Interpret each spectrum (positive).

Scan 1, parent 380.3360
363.3104 100 C20H43O5+ (NH3 lost)
195.1226 94 C8H19O5+ (C12H27N lost)
320.1979 86
380.3380 53 precursor
251.0462 23
133.0862 18
89.0612 18
319.1945 10
177.1132 7
151.0982 4
What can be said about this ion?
Likely 3,6,9,12-Tetraoxatetracosan-1-ol, CCCCCCCCCCCCOCCOCCOCCOCCO or a close isomer (C20H42O5, [M+NH4]+). Likely class: Organooxygen compounds. Confidence 0.76. Retention 1.8 min.
Ranked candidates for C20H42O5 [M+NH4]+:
3,6,9,12-Tetraoxatetracosan-1-ol, CCCCCCCCCCCCOCCOCCOCCOCCO (76%)
2-[2-[2-[2-(3-methylundecoxy)ethoxy]ethoxy]ethoxy]ethanol, CCCCCCCCC(C)CCOCCOCCOCCOCCO (4%)
other (20%)

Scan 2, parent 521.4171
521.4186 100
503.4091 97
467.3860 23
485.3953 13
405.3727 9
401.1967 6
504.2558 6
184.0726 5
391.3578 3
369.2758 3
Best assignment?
Neutral losses: H2O to 503.4091, 2 H2O to 485.3953, 3 H2O to 467.3860. Formula candidates: C27H57N2O7+ 0.31; C30H58NaO5+ 0.22. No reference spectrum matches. Retention 1.9 min.

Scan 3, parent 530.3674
513.3405 100 C28H49O8+ (NH3 lost)
530.3670 30 precursor
427.2692 14 C23H39O7+ (C5H13NO lost)
257.1741 8 C14H25O4+
171.1016 6 C9H15O3+
239.1635 3
409.2560 3
221.1542 2
125.0959 2
325.2371 1
What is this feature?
Likely formula C28H48O8 ([M+NH4]+, ion C28H52NO8+). Confidence 0.84. Retention 1.9 min.
Ranked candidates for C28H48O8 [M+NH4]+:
CC1(C)COC(=O)CCCCCCCC(=O)OCC(C)(C)COC(=O)CCCCCCCC(=O)OC1 (in silico) (14%)
other (86%)

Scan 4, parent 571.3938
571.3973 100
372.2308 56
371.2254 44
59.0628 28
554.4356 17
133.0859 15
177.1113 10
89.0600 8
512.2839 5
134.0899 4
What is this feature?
Ion formula probably C30H55N2O8+. This ion alone may not settle the call. Retention 1.9 min.

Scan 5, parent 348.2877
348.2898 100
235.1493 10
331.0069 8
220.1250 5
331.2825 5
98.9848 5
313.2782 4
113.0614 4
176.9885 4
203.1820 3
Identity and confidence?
Ion formula probably C22H38NO2+. This scan alone may not settle the call. Retention 1.9 min.

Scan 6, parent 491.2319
435.1691 100 C19H33O7P2+ (C4H8 lost)
229.0024 40 C5H11O6P2+
491.2300 16 precursor
211.1303 15
183.0410 14
379.1084 9 C15H25O7P2+ (C8H16 lost)
165.0302 8 C5H10O4P+
117.0103 5
303.2292 4
147.0194 3
Identity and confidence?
Ion formula probably C23H41O7P2+. Likely class: Benzene and substituted derivatives. Confidence 0.59. Retention 1.9 min.

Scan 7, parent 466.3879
403.3577 100 C27H47O2+ (CH5NO2 lost)
431.3522 59 C28H47O3+ (H2O + NH3 lost)
413.3417 41 C28H45O2+ (2 H2O + NH3 lost)
449.3620 33 C28H49O4+ (NH3 lost)
466.3894 26 precursor
279.2322 21 C18H31O2+ (C10H21NO2 lost)
385.3465 5 C27H45O+ (CH7NO3 lost)
395.3315 4
389.3432 4
319.2621 3
What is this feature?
A weak lead: FA 28:4;O2, C28H48O4, [M+NH4]+. Confidence 0.59. Retention 1.9 min.

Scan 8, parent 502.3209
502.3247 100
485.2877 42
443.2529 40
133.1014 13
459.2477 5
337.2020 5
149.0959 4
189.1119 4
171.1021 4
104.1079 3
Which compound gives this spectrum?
By mass alone: 133.1014 C10H13+, 104.1079 C5H14NO+. No confident formula. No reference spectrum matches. Retention 2.0 min.

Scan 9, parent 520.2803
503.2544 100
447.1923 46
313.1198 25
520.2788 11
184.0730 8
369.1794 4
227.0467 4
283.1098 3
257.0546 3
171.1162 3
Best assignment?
Neutral losses: NH3 to 503.2544. Formula candidates: C30H38N3O5+ 0.63. Assuming C30H38N3O5+: peaks explained: 503.2544 C30H35N2O5+, 447.1923 C26H27N2O5+, 313.1198 C17H17N2O4+. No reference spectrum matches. Retention 2.0 min.

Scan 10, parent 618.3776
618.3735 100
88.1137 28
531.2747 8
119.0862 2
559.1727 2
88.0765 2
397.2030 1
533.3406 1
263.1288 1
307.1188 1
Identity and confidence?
By mass alone: 119.0862 C9H11+, 88.0765 C4H10NO+. No confident formula. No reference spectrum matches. Retention 2.0 min.

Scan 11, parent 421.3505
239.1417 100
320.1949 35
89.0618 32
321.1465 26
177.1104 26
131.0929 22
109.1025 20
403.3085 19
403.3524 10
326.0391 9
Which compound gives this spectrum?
Ion formula probably C23H49O6+. This scan alone may not settle the call. Retention 2.0 min.

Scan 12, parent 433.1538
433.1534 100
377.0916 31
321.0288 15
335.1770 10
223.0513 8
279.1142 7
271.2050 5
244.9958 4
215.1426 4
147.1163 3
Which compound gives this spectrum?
Neutral losses: C4H8 to 377.0916, H3PO4 to 335.1770. By mass alone: 147.1163 C11H15+. Formula candidates: C24H27NaO4P+ 0.10. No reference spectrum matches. Retention 2.0 min.

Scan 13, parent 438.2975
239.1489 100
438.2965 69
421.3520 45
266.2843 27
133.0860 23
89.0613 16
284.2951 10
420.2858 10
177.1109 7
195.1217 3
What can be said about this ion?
Ion formula probably C21H45NO6P+. Retention 2.0 min.

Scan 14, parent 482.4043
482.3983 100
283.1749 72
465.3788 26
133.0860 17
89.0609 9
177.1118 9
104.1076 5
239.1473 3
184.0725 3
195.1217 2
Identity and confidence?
Neutral losses: NH3 to 465.3788. By mass alone: 104.1076 C5H14NO+, 89.0609 C4H9O2+. No confident formula. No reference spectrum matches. Retention 2.0 min.

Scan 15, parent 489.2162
377.0919 100 C15H23O7P2+ (C8H16 lost)
433.1533 73 C19H31O7P2+ (C4H8 lost)
489.2155 71 precursor
321.0286 45 C11H15O7P2+ (C12H24 lost)
147.0204 15 C5H8O3P+
175.0143 4
241.0636 4
244.9973 2
129.0091 1
117.0104 1
Which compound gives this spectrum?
Ion formula probably C23H39O7P2+. This ion alone may not settle the call. Confidence 0.77. Retention 2.0 min.

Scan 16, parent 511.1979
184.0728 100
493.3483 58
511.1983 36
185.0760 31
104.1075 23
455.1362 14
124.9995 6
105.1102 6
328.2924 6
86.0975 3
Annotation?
Neutral losses: C4H8 to 455.1362. By mass alone: 104.1075 C5H14NO+. Often a marker: 104.1075 (choline); isomers are possible. No confident formula. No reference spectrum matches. Retention 2.0 min.

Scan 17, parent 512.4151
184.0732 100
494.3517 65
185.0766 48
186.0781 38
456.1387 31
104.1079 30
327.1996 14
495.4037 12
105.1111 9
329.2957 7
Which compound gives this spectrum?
By mass alone: 104.1079 C5H14NO+. Often a marker: 104.1079 (choline); isomers are possible. No confident formula. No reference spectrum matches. Retention 2.1 min.

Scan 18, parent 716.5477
716.5506 100 precursor
503.3043 17 C22H47O12+
699.4354 5
133.0866 3 C6H13O3+
177.1117 2 C8H17O4+
657.3680 2
89.0607 2 C4H9O2+
656.4262 1
699.5150 1
221.1387 1 C10H21O5+
Identity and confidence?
Tentatively CCCCCCCCCCCCCCOCCOCCOCCOCCOCCOCCOCCOCCOCCOCCOCCO or a related isomer (C36H74O12, [M+NH4]+). Likely class: Organooxygen compounds. Confidence 0.61. Retention 2.1 min.
Ranked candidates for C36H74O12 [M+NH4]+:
CCCCCCCCCCCCCCOCCOCCOCCOCCOCCOCCOCCOCCOCCOCCOCCO (61%)
other (39%)

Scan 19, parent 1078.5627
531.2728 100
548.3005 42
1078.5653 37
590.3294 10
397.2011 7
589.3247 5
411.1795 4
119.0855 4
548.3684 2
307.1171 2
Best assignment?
Ion formula probably C66H80NO12+. This ion alone may not settle the call. Some main peaks are unassigned, so the spectrum may be mixed. Retention 2.1 min.

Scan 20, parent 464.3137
464.3133 100 precursor
292.3001 23 C20H38N+ (C3H9O6P lost)
310.3108 12 C20H40NO+ (C3H7O5P lost)
446.3025 12 C23H45NO5P+ (H2O lost)
429.3380 4
171.1385 3 C10H19O2+
390.2769 3 C20H41NO4P+ (C3H6O2 lost)
447.3487 3
401.3400 3
383.3274 2
Best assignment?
Probably LPE O-18:2, C23H46NO6P, as [M+H]+. Confidence 0.86. Retention 2.1 min.

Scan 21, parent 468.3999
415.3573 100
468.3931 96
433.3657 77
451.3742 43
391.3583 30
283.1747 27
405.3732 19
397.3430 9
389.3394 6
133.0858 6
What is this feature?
Neutral losses: NH3 to 451.3742, H2O + NH3 to 433.3657. No confident formula. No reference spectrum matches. Retention 2.1 min.

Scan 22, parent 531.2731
531.2739 100 precursor
119.0864 54 C9H11+
133.0649 10 C9H9O+
397.2009 10 C24H29O5+ (C9H10O lost)
472.2889 7
411.1816 7 C24H27O6+ (C9H12 lost)
307.1186 5 C16H19O6+
263.1295 4 C15H19O4+
235.1498 3 C18H19+
243.1014 2 C15H15O3+
What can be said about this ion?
Ion formula probably C33H39O6+. This ion alone may not settle the call. Confidence 0.85. Retention 2.1 min.

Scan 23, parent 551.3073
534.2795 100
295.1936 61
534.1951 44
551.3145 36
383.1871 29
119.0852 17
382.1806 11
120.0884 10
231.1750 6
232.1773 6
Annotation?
Neutral losses: NH3 to 534.2795. By mass alone: 119.0852 C9H11+. No confident formula. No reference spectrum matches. Retention 2.1 min.

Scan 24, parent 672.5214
672.5231 100 precursor
459.2789 21 C20H43O11+
552.4359 13 C33H60O6+•
295.1967 6
296.1963 5
133.0854 4 C6H13O3+
612.4559 4
177.1118 3 C8H17O4+
655.4922 2
551.4370 2
Identity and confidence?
Likely formula C34H70O11 ([M+NH4]+, ion C34H74NO11+). Likely class: Organooxygen compounds. Confidence 0.84. Retention 2.1 min.
Ranked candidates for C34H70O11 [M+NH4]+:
CCCCCCCCCCCCCCOCCOCCOCCOCCOCCOCCOCCOCCOCCOCCO (35%)
CCCCCCCCCCCCC(C)OCCOCCOCCOCCOCCOCCOCCOCCOCCOCCO (in silico) (5%)
other (60%)

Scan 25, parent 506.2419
377.0912 100 C15H23O7P2+ (C8H19N lost)
489.2169 100 C23H39O7P2+ (NH3 lost)
433.1533 53 C19H31O7P2+ (C4H11N lost)
321.0280 37 C11H15O7P2+ (C12H27N lost)
506.2423 28 precursor
147.0196 9
241.0628 2
175.0152 2
335.1771 1
465.3247 1
Which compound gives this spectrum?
Likely formula C23H38O7P2 ([M+NH4]+, ion C23H42NO7P2+). Confidence 0.81. Retention 2.2 min.
Ranked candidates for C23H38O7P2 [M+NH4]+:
CC(C)(C)c1cc(C(C)(C)C)c(OP2OCC3(CO2)COP(=O)(O)OC3)c(C(C)(C)C)c1 (in silico) (18%)
other (82%)

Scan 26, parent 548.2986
531.2736 100 C33H39O6+ (NH3 lost)
119.0857 43 C9H11+
548.3016 26 precursor
263.1277 15 C15H19O4+
397.2014 15 C24H29O5+ (C9H13NO lost)
133.0649 10 C9H9O+
411.1807 9 C24H27O6+ (C9H15N lost)
307.1177 6 C16H19O6+
235.1470 3
243.1007 2
Identity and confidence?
Likely formula C33H38O6 ([M+NH4]+, ion C33H42NO6+). Confidence 0.90. Retention 2.2 min.

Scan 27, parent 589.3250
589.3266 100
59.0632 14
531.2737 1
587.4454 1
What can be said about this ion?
Ion formula probably C35H45N2O6+. This ion alone may not settle the call. Retention 2.2 min.

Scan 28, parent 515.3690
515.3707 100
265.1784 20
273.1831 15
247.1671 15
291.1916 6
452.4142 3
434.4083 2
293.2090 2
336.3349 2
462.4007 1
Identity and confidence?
Formula candidates: C27H51N2O7+ 0.21. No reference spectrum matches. Retention 2.3 min.

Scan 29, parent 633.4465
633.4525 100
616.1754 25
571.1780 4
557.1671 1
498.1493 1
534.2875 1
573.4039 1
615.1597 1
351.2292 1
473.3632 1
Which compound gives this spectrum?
Ion formula probably C36H66KO6+. This ion alone may not settle the call. Retention 2.3 min.

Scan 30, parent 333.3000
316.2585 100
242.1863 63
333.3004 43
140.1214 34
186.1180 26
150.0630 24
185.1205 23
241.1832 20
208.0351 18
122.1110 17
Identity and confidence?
Ion formula probably C19H41O4+. This scan alone may not settle the call. Retention 2.3 min.

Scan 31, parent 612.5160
577.4811 100 C36H65O5+ (H2O + NH3 lost)
595.4926 58 C36H67O6+ (NH3 lost)
559.4710 48 C36H63O4+ (2 H2O + NH3 lost)
612.5168 22 precursor
435.3476 17
391.3568 14 C26H47O2+
279.2328 14 C18H31O2+
405.3728 10 C27H49O2+
541.4623 5 C36H61O3+ (H9NO3 lost)
375.3591 4
Annotation?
Likely formula C36H66O6 ([M+NH4]+, ion C36H70NO6+). Confidence 0.86. Retention 2.3 min.

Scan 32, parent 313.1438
149.0234 100 C8H5O3+ (C11H16O lost)
91.0562 77
313.1453 42 precursor
205.0853 26 C12H13O3+ (C7H8O lost)
239.0695 7 C15H11O3+ (C4H10O lost)
57.0810 4
281.2426 4
271.1624 3
220.1312 3
95.0850 2
Best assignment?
Likely Benzyl butyl phthalate, CCCCOC(=O)c1ccccc1C(=O)OCc1ccccc1 or a close isomer (C19H20O4, [M+H]+). This scan alone may not settle the call. Confidence 0.75. Retention 2.4 min.
Ranked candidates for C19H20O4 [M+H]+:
Benzyl butyl phthalate, CCCCOC(=O)c1ccccc1C(=O)OCc1ccccc1 (75%)
other (25%)

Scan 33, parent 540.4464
540.4445 100 precursor
327.1997 45 C14H31O8+
523.4230 17 C28H59O8+ (NH3 lost)
133.0855 11
505.4243 11
177.1117 6
89.0610 5
283.1750 2 C12H27O7+
487.4129 2
221.1373 2
Annotation?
Likely formula C28H58O8 ([M+NH4]+, ion C28H62NO8+). Confidence 0.86. Retention 2.4 min.
Ranked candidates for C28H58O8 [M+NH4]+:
CCCCCCCCCCCCCCOCCOCCOCCOCCOCCOCCOCCO (26%)
CCCCCCCCCCCCC(C)OCCOCCOCCOCCOCCOCCOCCO (in silico) (6%)
other (68%)

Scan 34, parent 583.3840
219.1743 100 C15H23O+
583.3863 59 precursor
525.3747 20
524.3698 3
203.1429 2
163.1112 2
184.0721 2
566.3652 2
507.3618 1
510.2984 1
What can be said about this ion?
Ion formula probably C33H51N4O5+. Confidence 0.57. Retention 2.4 min.
Ranked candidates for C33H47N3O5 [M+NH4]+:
CC(C)(C)c1cc(Cn2c(=O)[nH]c(=O)n(Cc3cc(C(C)(C)C)c(O)c(C(C)(C)C)c3)c2=O)cc(C(C)(C)C)c1O (46%)
other (54%)

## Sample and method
Source: Homo sapiens
This injection: method: positive mode; clinical group: Sudden Infant Death Syndrome; material: postmortem serum
Data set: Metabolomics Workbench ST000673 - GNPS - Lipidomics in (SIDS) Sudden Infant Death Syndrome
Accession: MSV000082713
